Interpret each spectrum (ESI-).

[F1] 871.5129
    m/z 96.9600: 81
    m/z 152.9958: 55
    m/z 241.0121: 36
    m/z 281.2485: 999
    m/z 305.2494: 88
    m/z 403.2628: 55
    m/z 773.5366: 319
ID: Likely the lipid PI 34:1 (C43H81O13P, [M+Cl]-). Another ion of the same compound would help confirm this.

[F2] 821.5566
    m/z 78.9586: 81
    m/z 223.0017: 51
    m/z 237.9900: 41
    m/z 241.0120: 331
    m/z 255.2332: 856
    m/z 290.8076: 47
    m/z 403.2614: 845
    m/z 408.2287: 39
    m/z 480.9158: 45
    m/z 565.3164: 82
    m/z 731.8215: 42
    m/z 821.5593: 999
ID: Peaks explained: 565.3164 C27H50O10P-, 403.2614 C21H40O5P-, 255.2332 C16H31O2-, 241.0120 C6H10O8P-. Likely the lipid PI O-34:1 (C43H83O12P, [M-H]-).

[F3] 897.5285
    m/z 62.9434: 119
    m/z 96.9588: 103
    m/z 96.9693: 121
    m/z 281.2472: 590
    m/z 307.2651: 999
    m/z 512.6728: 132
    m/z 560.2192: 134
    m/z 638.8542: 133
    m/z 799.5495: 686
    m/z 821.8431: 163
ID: Mass differences fit H3PO4 to 799.5495. Likely the lipid PI 36:2 (C45H83O13P, [M+Cl]-). Another ion of the same compound would help confirm this.

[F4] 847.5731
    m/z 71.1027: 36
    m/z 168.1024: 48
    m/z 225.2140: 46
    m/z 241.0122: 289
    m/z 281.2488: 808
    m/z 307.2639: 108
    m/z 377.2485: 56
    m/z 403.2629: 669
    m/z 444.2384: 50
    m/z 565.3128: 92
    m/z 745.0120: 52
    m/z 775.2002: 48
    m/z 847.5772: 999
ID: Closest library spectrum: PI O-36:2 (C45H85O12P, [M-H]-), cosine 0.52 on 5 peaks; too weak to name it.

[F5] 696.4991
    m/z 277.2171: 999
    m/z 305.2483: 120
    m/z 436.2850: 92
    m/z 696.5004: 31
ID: Peaks explained: 436.2850 C21H43NO6P-, 305.2483 C20H33O2-, 277.2171 C18H29O2-. Likely formula C39H72NO7P ([M-H]-, ion C39H71NO7P-).

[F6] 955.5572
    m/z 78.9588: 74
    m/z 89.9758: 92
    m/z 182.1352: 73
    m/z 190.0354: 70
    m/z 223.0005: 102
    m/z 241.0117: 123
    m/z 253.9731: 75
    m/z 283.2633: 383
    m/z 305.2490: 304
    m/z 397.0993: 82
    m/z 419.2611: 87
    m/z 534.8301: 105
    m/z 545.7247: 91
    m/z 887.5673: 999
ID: Likely the lipid PI 38:3 (C47H85O13P, [M-H+HCOONa]-). Another ion of the same compound would help confirm this.

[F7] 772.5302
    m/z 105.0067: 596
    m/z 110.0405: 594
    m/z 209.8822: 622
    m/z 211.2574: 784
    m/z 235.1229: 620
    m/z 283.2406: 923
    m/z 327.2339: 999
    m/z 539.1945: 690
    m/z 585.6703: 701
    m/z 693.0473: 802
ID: Likely the lipid PE O-40:8 (C45H76NO7P, [M-H]-). Much of the strong signal is not assigned to this ion.

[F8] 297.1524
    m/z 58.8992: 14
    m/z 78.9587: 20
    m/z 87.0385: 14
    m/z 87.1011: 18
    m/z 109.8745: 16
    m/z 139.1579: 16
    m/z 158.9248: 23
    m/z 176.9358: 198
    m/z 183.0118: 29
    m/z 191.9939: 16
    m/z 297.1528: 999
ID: Likely inorganic or metal-containing ion.

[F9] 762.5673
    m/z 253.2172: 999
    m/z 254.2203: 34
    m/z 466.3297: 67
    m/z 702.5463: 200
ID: Assigned ions: 702.5463 C39H77NO7P-, 466.3297 C23H49NO6P-, 253.2172 C16H29O2-. A weak lead: PC O-32:1, C40H80NO7P, [M+HCOO]-.

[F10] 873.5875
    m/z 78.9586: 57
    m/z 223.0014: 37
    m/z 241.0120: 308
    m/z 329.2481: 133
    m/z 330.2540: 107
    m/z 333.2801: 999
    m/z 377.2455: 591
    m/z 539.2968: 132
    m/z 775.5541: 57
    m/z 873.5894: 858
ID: Main product ions: 377.2455 C19H38O5P-, 333.2801 C22H37O2-. A weak lead: PI O-38:3, C47H87O12P, [M-H]-.

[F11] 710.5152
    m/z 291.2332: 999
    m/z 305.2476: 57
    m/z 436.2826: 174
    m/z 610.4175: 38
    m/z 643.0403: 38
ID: Tentative formulas, best first: C40H73NO7P- (90% of fragment height). If right, neutral C40H74NO7P, [M-H]-. If C40H73NO7P-: assigned ions: 436.2826 C21H43NO6P-, 291.2332 C19H31O2-.

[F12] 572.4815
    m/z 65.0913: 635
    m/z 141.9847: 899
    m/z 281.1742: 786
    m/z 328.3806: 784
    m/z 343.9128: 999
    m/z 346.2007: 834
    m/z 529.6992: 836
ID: Tentative composition C34H67ClNO3-. Another ion of the same compound would help confirm this. Much of the strong signal is not assigned to this ion.

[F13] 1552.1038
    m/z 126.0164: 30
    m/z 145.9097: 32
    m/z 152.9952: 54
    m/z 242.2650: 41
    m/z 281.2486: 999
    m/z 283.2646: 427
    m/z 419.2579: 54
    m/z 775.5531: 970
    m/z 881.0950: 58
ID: Tentative composition C84H161O20P2-.

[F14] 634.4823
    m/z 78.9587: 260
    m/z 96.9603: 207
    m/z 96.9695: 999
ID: Tentative formulas, best first: C34H69NO7P- (55% of fragment height). If C34H69NO7P-: peaks explained: 96.9695 H2O4P-, 78.9587 O3P-.

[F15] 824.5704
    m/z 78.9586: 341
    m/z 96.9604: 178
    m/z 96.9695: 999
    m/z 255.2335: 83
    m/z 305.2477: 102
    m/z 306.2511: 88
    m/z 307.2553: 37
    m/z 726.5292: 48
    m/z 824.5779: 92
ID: Peaks explained: 96.9695 H2O4P-, 78.9586 O3P-. Likely formula C42H84NO12P ([M-H]-, ion C42H83NO12P-). Class: Sphingolipids.

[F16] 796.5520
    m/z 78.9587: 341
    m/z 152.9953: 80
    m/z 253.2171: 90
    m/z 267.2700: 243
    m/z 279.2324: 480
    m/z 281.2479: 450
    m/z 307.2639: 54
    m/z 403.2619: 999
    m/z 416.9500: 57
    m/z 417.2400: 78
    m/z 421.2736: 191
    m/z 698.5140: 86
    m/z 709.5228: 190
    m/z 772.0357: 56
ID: Main product ions: 403.2619 C21H40O5P-, 279.2324 C18H31O2-. A weak lead: PS O-38:4, C44H80NO9P, [M-H]-.

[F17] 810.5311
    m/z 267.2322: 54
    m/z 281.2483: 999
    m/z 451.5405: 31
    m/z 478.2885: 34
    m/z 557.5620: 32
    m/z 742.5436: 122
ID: Fragment formulas: 281.2483 C18H33O2-, 267.2322 C17H31O2-. Likely formula C43H76NO8P ([M+HCOO]-, ion C44H77NO10P-).

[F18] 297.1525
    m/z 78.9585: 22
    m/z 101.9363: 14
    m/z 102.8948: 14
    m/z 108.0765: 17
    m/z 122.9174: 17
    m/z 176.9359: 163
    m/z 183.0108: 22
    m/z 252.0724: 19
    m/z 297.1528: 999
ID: Likely inorganic or metal-containing ion.

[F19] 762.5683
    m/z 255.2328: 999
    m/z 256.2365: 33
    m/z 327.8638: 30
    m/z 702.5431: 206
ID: Mass differences fit C2H4O2 to 702.5431. Fragments: 702.5431 C39H77NO7P-, 255.2328 C16H31O2-. Likely formula C40H80NO7P ([M+HCOO]-, ion C41H81NO9P-).

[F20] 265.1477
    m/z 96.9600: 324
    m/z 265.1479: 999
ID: Tentative composition C12H25O4S-.
Chance of each structure for C12H26O4S [M-H]-: Dodecyl sulfate, CCCCCCCCCCCCOS(=O)(=O)O, p=0.30 | something else, p=0.70

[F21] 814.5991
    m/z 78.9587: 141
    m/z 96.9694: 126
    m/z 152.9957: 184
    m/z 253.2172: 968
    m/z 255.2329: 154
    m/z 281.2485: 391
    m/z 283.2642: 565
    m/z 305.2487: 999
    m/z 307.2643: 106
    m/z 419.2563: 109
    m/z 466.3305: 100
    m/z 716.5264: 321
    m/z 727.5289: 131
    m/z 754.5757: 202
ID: Mass differences fit C2H4O2 to 754.5757. Peaks explained: 754.5757 C43H81NO7P-, 716.5264 C39H75NO8P-, 305.2487 C20H33O2-, 283.2642 C18H35O2-, 281.2485 C18H33O2-, 253.2172 C16H29O2-. Tentative composition C45H85NO9P-.

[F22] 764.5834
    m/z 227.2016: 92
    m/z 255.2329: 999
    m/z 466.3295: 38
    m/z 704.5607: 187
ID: Mass differences fit C2H4O2 to 704.5607. Assigned ions: 704.5607 C39H79NO7P-, 255.2329 C16H31O2-, 227.2016 C14H27O2-. Likely formula C40H82NO7P ([M+HCOO]-, ion C41H83NO9P-). Class: Glycerophospholipids.

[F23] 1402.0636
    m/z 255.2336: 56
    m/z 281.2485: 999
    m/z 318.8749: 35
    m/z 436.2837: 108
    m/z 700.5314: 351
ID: Likely the lipid PE O-34:2 (C39H76NO7P, [2M-H]-). Another ion of the same compound would help confirm this.

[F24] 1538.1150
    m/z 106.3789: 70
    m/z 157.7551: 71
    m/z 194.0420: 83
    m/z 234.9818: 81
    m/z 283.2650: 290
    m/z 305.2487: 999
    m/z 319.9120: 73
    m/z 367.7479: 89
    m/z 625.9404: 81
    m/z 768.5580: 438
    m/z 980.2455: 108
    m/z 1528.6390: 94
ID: Likely the lipid PE 38:3 (C43H80NO8P, [2M-H]-). Another ion of the same compound would help confirm this.

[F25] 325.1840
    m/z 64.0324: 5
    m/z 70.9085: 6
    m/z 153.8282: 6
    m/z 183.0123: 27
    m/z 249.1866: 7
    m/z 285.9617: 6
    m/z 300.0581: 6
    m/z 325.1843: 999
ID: Tentative formulas, best first: C18H29O3S- (50% of fragment height).

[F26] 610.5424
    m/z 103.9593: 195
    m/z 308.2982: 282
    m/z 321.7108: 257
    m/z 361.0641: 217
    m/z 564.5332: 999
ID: Mass differences fit CH2O2 to 564.5332. The ion is C37H72NO5-.

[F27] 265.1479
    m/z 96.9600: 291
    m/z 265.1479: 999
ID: Tentative composition C12H25O4S-.
Chance of each structure for C12H26O4S [M-H]-: Dodecyl sulfate, CCCCCCCCCCCCOS(=O)(=O)O, p=0.30 | something else, p=0.70

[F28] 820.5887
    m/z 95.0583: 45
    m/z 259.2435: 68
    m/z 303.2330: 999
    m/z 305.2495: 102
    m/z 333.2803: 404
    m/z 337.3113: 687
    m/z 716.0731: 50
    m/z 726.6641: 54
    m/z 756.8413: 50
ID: Fragments: 337.3113 C22H41O2-, 333.2803 C22H37O2-, 303.2330 C20H31O2-. Likely formula C47H84NO8P ([M-H]-, ion C47H83NO8P-).

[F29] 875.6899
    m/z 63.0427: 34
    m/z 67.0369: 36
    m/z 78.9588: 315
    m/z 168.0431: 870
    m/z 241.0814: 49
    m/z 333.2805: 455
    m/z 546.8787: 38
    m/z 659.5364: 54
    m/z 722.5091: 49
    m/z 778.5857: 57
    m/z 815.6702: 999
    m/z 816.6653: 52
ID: Tentative composition C48H96N2O9P-.

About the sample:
Organism or sample type: Homo sapiens
Acquired on: Thermo Q Exactive Orbitrap
Preparation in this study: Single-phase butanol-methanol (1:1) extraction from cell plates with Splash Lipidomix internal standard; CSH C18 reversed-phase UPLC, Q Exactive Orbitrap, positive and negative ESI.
Extract: butanol-methanol (1:1)
Strain: LNCaP AI
Material: LNCaP AI cells
Method: negative polarity, reversed-phase C18
Sample: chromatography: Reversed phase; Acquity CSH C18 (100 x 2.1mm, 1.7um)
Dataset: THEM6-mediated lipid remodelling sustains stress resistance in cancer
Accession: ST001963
